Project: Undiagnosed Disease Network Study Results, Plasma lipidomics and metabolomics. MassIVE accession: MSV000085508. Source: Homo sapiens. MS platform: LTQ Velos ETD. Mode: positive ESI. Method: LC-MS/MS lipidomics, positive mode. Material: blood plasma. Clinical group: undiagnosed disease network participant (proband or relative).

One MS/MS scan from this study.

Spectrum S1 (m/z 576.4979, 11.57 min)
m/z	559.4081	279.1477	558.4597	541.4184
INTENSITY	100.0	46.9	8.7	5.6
Best ion formula, uncertain: C36H66NO4+. A better scan would help confirm this. Some main peaks are unassigned, so the spectrum may be mixed.
